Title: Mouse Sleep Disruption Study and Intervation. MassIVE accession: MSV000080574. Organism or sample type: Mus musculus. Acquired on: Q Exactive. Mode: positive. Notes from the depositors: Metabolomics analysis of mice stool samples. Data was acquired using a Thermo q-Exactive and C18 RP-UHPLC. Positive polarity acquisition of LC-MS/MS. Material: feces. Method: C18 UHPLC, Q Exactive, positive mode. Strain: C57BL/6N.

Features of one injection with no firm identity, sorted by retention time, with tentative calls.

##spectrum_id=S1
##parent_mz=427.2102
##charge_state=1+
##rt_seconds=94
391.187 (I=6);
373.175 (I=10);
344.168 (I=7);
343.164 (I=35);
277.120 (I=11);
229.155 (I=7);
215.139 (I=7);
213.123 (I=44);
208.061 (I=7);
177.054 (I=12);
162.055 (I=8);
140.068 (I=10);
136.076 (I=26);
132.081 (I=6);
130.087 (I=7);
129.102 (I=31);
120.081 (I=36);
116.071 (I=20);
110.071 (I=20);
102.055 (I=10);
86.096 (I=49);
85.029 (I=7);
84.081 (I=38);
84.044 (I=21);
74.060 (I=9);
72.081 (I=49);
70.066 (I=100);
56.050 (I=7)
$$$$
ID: Fragments with one fitting formula: 132.081 C9H10N+, 130.087 C6H12NO2+, 120.081 C8H10N+, 116.071 C5H10NO2+, 102.055 C4H8NO2+, 86.096 C5H12N+, 85.029 C4H5O2+, 84.081 C5H10N+, 84.044 C4H6NO+, 74.060 C3H8NO+, 72.081 C4H10N+, 70.066 C4H8N+, 56.050 C3H6N+. Formula: undetermined. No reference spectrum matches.

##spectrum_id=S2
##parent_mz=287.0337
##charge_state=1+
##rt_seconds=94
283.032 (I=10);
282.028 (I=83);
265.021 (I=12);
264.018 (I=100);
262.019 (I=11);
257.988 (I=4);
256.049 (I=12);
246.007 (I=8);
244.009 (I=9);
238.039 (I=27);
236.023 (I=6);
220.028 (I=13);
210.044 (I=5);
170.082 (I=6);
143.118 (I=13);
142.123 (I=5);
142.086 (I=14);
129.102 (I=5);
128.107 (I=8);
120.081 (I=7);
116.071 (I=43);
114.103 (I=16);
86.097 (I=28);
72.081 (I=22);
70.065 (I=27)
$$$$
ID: Fragments with one fitting formula: 120.081 C8H10N+, 86.097 C5H12N+, 72.081 C4H10N+, 70.065 C4H8N+. Formula: undetermined. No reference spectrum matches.

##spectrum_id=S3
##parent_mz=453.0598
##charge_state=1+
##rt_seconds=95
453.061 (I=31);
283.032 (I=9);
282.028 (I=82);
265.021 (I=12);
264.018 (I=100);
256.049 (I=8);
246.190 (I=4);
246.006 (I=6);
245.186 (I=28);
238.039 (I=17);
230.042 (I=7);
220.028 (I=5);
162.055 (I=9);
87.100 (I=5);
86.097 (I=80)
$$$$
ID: Fragments with one fitting formula: 86.097 C5H12N+. Tentative formulas, best first: C18H17N2O10S+ (84% of fragment height). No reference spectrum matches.

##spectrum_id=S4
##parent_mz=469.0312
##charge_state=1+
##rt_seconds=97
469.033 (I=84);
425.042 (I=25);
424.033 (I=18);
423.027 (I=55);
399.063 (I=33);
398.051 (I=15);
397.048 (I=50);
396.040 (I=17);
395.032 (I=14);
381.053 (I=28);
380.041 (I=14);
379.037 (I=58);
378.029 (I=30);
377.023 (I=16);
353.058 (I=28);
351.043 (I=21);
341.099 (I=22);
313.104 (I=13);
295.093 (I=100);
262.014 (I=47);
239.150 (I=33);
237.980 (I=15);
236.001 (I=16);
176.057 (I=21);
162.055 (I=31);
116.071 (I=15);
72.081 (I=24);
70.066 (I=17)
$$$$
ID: Precursor loses CO2 to 425.042, CH2O2 to 423.027, C2H2O3 to 395.032. Fragments with one fitting formula: 116.071 C5H10NO2+, 72.081 C4H10N+, 70.066 C4H8N+. Formula: undetermined. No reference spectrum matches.

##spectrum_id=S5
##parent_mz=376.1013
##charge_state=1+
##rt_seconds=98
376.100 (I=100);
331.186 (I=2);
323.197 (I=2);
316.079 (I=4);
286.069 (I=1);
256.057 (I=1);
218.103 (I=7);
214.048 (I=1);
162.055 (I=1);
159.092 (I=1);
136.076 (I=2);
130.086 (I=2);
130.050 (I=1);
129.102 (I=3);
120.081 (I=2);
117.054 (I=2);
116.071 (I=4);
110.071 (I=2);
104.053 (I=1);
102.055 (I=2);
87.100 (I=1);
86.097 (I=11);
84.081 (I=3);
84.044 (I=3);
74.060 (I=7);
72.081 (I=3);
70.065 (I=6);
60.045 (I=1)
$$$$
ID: Precursor loses C2H4O2 to 316.079. Fragments with one fitting formula: 130.050 C5H8NO3+, 120.081 C8H10N+, 117.054 C5H9O3+, 116.071 C5H10NO2+, 102.055 C4H8NO2+, 86.097 C5H12N+, 84.081 C5H10N+, 84.044 C4H6NO+, 74.060 C3H8NO+, 72.081 C4H10N+, 70.065 C4H8N+, 60.045 C2H6NO+. Formula: undetermined. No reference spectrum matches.

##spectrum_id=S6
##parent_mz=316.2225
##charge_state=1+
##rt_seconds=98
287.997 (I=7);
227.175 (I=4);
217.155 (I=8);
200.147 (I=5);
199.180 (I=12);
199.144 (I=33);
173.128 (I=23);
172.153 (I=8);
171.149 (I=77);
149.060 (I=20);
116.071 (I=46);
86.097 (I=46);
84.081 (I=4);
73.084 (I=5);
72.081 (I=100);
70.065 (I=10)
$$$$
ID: [M+H]+ of C15H29N3O4; a weak lead is CC(C)C(N)C(=O)NC(C(=O)NC(C(=O)O)C(C)C)C(C)C or something close to it. Class: Polypeptides. Confidence 0.70.
Assigned peaks: m/z 70.065 C4H8N+; m/z 72.081 C4H10N+; m/z 84.081 C5H10N+; m/z 86.097 C5H12N+; m/z 116.071 C5H10NO2+; m/z 149.060 C9H9O2+; m/z 171.149 C9H19N2O+; m/z 173.128 C8H17N2O2+; m/z 199.144 C10H19N2O2+; m/z 199.180 C11H23N2O+; m/z 217.155 C10H21N2O3+ (loss of C5H9NO); m/z 227.175 C12H23N2O2+ (loss of C3H7NO2)
Chance of each structure for C15H29N3O4 [M+H]+: CC(C)C(N)C(=O)NC(C(=O)NC(C(=O)O)C(C)C)C(C)C (0.70); something else (0.30)

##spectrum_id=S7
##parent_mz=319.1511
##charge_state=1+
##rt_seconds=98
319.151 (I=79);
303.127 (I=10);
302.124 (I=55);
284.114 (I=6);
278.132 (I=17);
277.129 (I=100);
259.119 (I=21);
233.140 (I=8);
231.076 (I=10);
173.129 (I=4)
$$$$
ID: Tentative composition C14H19N6O3+. Confidence 0.77.
Assigned peaks: m/z 231.076 C12H11N2O3+ (loss of C2H8N4); m/z 233.140 C12H17N4O+ (loss of C2H2N2O2); m/z 259.119 C13H15N4O2+ (loss of CH4N2O); m/z 277.129 C13H17N4O3+ (loss of CH2N2); m/z 284.114 C14H14N5O2+ (loss of H2O + NH3); m/z 302.124 C14H16N5O3+ (loss of NH3); m/z 319.151 precursor

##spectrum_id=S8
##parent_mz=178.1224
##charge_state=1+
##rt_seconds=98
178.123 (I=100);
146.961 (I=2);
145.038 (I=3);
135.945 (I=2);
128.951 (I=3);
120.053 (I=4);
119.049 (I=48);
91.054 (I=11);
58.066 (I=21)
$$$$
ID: Likely trimethyl(phenacyl)azanium, C[N+](C)(C)CC(=O)c1ccccc1 (C11H16NO, [M]+). This scan alone may not settle the call. Confidence 0.72.
Assigned peaks: m/z 58.066 C3H8N+ dimethyliminium; m/z 91.054 C7H7+ (loss of C4H9NO); m/z 119.049 C8H7O+ (*CC(=O)c1ccccc1); m/z 178.123 precursor
Chance of each structure for C11H16NO [M]+: trimethyl(phenacyl)azanium, C[N+](C)(C)CC(=O)c1ccccc1 (0.72); something else (0.28)

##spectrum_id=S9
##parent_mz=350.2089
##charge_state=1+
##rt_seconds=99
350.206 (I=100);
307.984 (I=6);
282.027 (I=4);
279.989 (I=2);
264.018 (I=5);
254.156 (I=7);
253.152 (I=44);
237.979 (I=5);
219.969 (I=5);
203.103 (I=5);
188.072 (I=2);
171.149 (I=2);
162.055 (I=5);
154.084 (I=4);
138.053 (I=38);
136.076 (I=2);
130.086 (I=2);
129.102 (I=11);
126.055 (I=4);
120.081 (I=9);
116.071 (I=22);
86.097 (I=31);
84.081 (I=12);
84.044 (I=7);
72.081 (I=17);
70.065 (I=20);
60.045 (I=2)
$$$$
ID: Fragments with one fitting formula: 120.081 C8H10N+, 116.071 C5H10NO2+, 86.097 C5H12N+, 84.081 C5H10N+, 84.044 C4H6NO+, 72.081 C4H10N+, 70.065 C4H8N+. Formula: undetermined. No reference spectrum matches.

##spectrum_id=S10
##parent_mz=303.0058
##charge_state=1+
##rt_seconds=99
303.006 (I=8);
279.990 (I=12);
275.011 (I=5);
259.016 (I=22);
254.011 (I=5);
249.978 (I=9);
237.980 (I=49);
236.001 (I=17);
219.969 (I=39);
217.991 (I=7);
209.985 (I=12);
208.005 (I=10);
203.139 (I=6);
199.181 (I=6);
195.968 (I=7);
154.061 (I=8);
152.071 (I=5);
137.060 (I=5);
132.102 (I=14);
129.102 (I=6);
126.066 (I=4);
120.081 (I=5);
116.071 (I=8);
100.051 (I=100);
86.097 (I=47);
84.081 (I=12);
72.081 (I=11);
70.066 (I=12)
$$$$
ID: Reads as iron adduct ion (FeC12H11N2O4+). This scan alone may not settle the call. Confidence 0.71.

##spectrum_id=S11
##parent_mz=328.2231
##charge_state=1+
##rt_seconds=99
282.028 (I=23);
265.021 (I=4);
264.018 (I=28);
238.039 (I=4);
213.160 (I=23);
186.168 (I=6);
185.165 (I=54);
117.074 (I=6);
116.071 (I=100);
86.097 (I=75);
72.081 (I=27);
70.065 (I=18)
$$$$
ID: [M+H]+ of C16H29N3O4; a weak lead is Leu-Val-Pro, CC(C)CC(N)C(=O)NC(C(=O)N1CCCC1C(=O)O)C(C)C or something close to it. Class: Carboxylic acids and derivatives. Confidence 0.52.
Assigned peaks: m/z 70.065 C4H8N+; m/z 72.081 C4H10N+; m/z 86.097 C5H12N+; m/z 116.071 C5H10NO2+; m/z 185.165 C10H21N2O+; m/z 213.160 C11H21N2O2+
Chance of each structure for C16H29N3O4 [M+H]+: Ile-Val-Pro, CCC(C)C(N)C(=O)NC(C(=O)N1CCCC1C(=O)O)C(C)C (0.10); Val-Ile-Pro, CCC(C)C(NC(=O)C(N)C(C)C)C(=O)N1CCCC1C(=O)O (0.08); Leu-Val-Pro, CC(C)CC(N)C(=O)NC(C(=O)N1CCCC1C(=O)O)C(C)C (0.06); Val-Leu-Pro, CC(C)CC(NC(=O)C(N)C(C)C)C(=O)N1CCCC1C(=O)O (0.04); something else (0.72)

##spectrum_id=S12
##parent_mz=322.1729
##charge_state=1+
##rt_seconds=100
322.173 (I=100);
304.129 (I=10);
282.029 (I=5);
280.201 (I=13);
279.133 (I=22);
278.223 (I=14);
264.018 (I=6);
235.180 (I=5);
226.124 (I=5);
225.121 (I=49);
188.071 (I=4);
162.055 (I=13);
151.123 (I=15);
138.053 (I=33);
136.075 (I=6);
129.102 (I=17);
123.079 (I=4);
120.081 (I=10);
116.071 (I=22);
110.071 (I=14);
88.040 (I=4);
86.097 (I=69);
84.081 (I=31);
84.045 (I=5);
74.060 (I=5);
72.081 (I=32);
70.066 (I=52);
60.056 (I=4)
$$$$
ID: Ion C14H25N3NaO4+, likely [M+Na]+ of C14H25N3O4; structure open. Confidence 0.88.
Assigned peaks: m/z 70.066 C4H8N+; m/z 72.081 C4H10N+; m/z 74.060 C3H8NO+; m/z 84.045 C4H6NO+; m/z 84.081 C5H10N+; m/z 86.097 C5H12N+; m/z 88.040 C3H6NO2+; m/z 110.071 C5H8N3+; m/z 116.071 C5H10NO2+; m/z 120.081 C8H10N+; m/z 129.102 C6H13N2O+; m/z 136.075 C8H10NO+; m/z 138.053 C5H9NNaO2+; m/z 151.123 C9H15N2+; m/z 162.055 C9H8NO2+; m/z 188.071 C11H10NO2+; m/z 225.121 C9H18N2NaO3+ (loss of C5H7NO); m/z 235.180 C14H23N2O+ (loss of H2NNaO3); m/z 279.133 C12H20N2NaO4+ (loss of C2H5N); m/z 322.173 precursor
Chance of each structure for C14H25N3O4 [M+Na]+: Leu-Ala-Pro, CC(C)CC(N)C(=O)NC(C)C(=O)N1CCCC1C(=O)O (0.15); Ile-Ala-Pro, CCC(C)C(N)C(=O)NC(C)C(=O)N1CCCC1C(=O)O (0.15); something else (0.70)

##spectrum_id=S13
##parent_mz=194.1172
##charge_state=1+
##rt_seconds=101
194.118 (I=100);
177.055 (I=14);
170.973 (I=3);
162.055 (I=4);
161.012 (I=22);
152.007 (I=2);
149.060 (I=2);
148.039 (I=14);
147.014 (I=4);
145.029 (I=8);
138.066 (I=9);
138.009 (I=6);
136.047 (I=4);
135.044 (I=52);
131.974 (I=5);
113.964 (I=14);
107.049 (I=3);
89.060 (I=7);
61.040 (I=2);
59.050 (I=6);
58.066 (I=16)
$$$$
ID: Ion C11H16NO2+, likely [M+H]+ of C11H15NO2; structure open.

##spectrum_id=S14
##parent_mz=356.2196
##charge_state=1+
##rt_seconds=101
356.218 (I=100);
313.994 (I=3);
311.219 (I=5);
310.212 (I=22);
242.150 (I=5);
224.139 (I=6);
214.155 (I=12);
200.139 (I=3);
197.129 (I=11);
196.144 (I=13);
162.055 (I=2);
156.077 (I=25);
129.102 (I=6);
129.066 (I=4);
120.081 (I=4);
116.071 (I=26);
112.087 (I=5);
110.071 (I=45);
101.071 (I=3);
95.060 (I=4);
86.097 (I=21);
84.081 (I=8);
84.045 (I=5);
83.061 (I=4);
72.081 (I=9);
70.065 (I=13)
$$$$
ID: Tentative composition C17H30N3O5+. This scan alone may not settle the call. Confidence 0.81.
Assigned peaks: m/z 70.065 C4H8N+; m/z 72.081 C4H10N+; m/z 83.061 C4H7N2+; m/z 84.045 C4H6NO+; m/z 84.081 C5H10N+; m/z 86.097 C5H12N+; m/z 95.060 C5H7N2+; m/z 101.071 C4H9N2O+; m/z 110.071 C5H8N3+; m/z 112.087 C5H10N3+; m/z 116.071 C5H10NO2+; m/z 120.081 C8H10N+; m/z 129.066 C5H9N2O2+; m/z 129.102 C6H13N2O+; m/z 156.077 C6H10N3O2+; m/z 162.055 C9H8NO2+; m/z 196.144 C10H18N3O+; m/z 197.129 C10H17N2O2+; m/z 200.139 C9H18N3O2+; m/z 214.155 C10H20N3O2+; m/z 224.139 C11H18N3O2+; m/z 242.150 C11H20N3O3+; m/z 310.212 C16H28N3O3+ (loss of CH2O2); m/z 311.219 C16H29N3O3+•; m/z 356.218 precursor

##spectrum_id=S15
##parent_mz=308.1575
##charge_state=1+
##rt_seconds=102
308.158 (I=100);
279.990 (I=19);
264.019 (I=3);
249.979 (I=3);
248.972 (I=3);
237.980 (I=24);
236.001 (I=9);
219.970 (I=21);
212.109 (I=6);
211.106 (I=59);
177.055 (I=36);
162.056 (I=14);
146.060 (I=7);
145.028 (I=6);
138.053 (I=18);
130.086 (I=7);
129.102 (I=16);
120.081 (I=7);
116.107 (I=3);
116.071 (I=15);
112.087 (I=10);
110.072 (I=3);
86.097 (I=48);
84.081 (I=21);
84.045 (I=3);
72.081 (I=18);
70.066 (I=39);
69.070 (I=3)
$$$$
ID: Ion C13H23N3NaO4+, likely [M+Na]+ of C13H23N3O4; structure open. This scan alone may not settle the call. Confidence 0.88.
Assigned peaks: m/z 69.070 C5H9+; m/z 70.066 C4H8N+; m/z 72.081 C4H10N+; m/z 84.045 C4H6NO+; m/z 84.081 C5H10N+; m/z 86.097 C5H12N+; m/z 110.072 C5H8N3+; m/z 112.087 C5H10N3+; m/z 116.071 C5H10NO2+; m/z 116.107 C6H14NO+; m/z 120.081 C8H10N+; m/z 129.102 C6H13N2O+; m/z 130.086 C6H12NO2+; m/z 138.053 C5H9NNaO2+; m/z 145.028 C9H5O2+; m/z 146.060 C9H8NO+; m/z 162.056 C9H8NO2+; m/z 177.055 C10H9O3+; m/z 211.106 C8H16N2NaO3+ (loss of C5H7NO); m/z 308.158 precursor

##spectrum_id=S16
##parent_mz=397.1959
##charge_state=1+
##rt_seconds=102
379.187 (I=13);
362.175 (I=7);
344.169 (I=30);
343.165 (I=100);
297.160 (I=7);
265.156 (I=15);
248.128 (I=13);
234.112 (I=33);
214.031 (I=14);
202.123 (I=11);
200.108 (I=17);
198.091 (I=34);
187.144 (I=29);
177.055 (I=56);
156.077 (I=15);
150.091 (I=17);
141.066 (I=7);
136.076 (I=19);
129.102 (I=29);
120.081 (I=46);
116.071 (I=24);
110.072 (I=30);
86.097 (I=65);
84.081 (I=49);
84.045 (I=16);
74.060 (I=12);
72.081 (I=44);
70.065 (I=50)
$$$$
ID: Ion C19H29N2O7+, likely [M+H]+ of C19H28N2O7; structure open. This scan alone may not settle the call. Confidence 0.85.
Assigned peaks: m/z 70.065 C4H8N+; m/z 72.081 C4H10N+; m/z 74.060 C3H8NO+; m/z 84.045 C4H6NO+; m/z 84.081 C5H10N+; m/z 86.097 C5H12N+; m/z 116.071 C5H10NO2+; m/z 120.081 C8H10N+; m/z 129.102 C6H13N2O+; m/z 136.076 C8H10NO+; m/z 141.066 C6H9N2O2+; m/z 150.091 C9H12NO+; m/z 177.055 C10H9O3+; m/z 187.144 C9H19N2O2+; m/z 198.091 C13H12NO+; m/z 200.108 C13H14NO+; m/z 202.123 C13H16NO+; m/z 234.112 C13H16NO3+; m/z 248.128 C14H18NO3+; m/z 265.156 C14H21N2O3+; m/z 297.160 C18H21N2O2+; m/z 343.165 C19H23N2O4+ (loss of 3 H2O); m/z 379.187 C19H27N2O6+ (loss of H2O)

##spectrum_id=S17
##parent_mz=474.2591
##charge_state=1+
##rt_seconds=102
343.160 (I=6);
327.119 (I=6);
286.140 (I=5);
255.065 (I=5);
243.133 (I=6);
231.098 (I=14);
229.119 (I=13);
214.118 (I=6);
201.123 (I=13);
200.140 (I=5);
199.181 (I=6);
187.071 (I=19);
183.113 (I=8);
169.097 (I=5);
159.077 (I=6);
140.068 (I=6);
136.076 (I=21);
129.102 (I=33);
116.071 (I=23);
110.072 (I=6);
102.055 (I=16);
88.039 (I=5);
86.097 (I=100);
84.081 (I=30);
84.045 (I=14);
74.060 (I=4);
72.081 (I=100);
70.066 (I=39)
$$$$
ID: Ion C20H36N5O8+, likely [M+H]+ of C20H35N5O8; structure open. Confidence 0.89.
Assigned peaks: m/z 70.066 C4H8N+; m/z 72.081 C4H10N+; m/z 74.060 C3H8NO+; m/z 84.045 C4H6NO+; m/z 84.081 C5H10N+; m/z 86.097 C5H12N+; m/z 88.039 C3H6NO2+; m/z 102.055 C4H8NO2+; m/z 110.072 C5H8N3+; m/z 116.071 C5H10NO2+; m/z 129.102 C6H13N2O+; m/z 136.076 C8H10NO+; m/z 159.077 C6H11N2O3+; m/z 169.097 C8H13N2O2+; m/z 183.113 C9H15N2O2+; m/z 187.071 C7H11N2O4+; m/z 199.181 C11H23N2O+; m/z 200.140 C9H18N3O2+; m/z 201.123 C9H17N2O3+; m/z 214.118 C9H16N3O3+; m/z 229.119 C10H17N2O4+; m/z 231.098 C9H15N2O5+; m/z 243.133 C11H19N2O4+; m/z 286.140 C12H20N3O5+; m/z 327.119 C14H19N2O7+; m/z 343.160 C14H23N4O6+

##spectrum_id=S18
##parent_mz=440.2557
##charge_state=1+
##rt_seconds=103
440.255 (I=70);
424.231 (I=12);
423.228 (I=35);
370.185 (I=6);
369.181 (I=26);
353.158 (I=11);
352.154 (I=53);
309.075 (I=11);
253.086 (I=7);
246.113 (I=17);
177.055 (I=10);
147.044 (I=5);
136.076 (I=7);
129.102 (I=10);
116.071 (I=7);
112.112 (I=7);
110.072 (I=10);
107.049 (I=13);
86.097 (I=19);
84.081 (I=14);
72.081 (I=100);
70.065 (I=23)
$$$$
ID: Precursor loses NH3 to 423.228. Tentative formulas, best first: C20H39N3NaO4S+ (85% of fragment height); C25H34N3O4+ (85% of fragment height). Top candidate: [M+Na]+ of C20H39N3O4S. If C20H39N3NaO4S+: fragment formulas: 423.228 C20H36N2NaO4S+, 369.181 C16H30N2NaO4S+, 352.154 C16H27NNaO4S+, 253.086 C11H18NaO3S+, 246.113 C9H21NNaO3S+, 177.055 C10H9O3+, 147.044 C9H7O2+, 136.076 C8H10NO+, 129.102 C6H13N2O+, 116.071 C5H10NO2+, 112.112 C7H14N+, 110.072 C5H8N3+, 107.049 C7H7O+, 86.097 C5H12N+, 84.081 C5H10N+, 72.081 C4H10N+, 70.065 C4H8N+. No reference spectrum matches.

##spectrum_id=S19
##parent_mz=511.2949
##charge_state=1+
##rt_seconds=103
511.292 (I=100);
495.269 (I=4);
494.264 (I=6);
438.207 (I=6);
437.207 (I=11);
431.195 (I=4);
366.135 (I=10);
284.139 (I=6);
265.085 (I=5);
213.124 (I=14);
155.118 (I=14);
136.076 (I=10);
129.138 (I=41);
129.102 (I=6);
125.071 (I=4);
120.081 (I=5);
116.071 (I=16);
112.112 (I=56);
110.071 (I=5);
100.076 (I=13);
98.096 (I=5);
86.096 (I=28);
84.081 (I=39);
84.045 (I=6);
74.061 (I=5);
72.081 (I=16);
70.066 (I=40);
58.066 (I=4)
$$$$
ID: Ion C28H39N4O5+, likely [M+H]+ of C28H38N4O5; structure open. This scan alone may not settle the call. Confidence 0.75.
Assigned peaks: m/z 58.066 C3H8N+; m/z 70.066 C4H8N+; m/z 72.081 C4H10N+; m/z 74.061 C3H8NO+; m/z 84.045 C4H6NO+; m/z 84.081 C5H10N+; m/z 86.096 C5H12N+; m/z 98.096 C6H12N+; m/z 100.076 C5H10NO+; m/z 110.071 C5H8N3+; m/z 112.112 C7H14N+; m/z 116.071 C5H10NO2+; m/z 120.081 C8H10N+; m/z 125.071 C6H9N2O+; m/z 129.102 C6H13N2O+; m/z 129.138 C7H17N2+; m/z 136.076 C8H10NO+; m/z 155.118 C8H15N2O+; m/z 213.124 C10H17N2O3+; m/z 284.139 C16H18N3O2+; m/z 366.135 C21H20NO5+; m/z 437.207 C25H29N2O5+ (loss of C3H10N2); m/z 494.264 C28H36N3O5+ (loss of NH3); m/z 511.292 precursor
Chance of each structure for C28H38N4O5 [M+H]+: NCCCNCCCCNCCCN(C(=O)C=Cc1ccc(O)cc1)C(=O)C=Cc1ccc(O)c(O)c1 (0.17); O=C1CC(c2ccc(O)cc2)NCCCNCCCCN(C(=O)C=Cc2ccc(O)c(O)c2)CCCN1 (in silico) (0.04); something else (0.79)
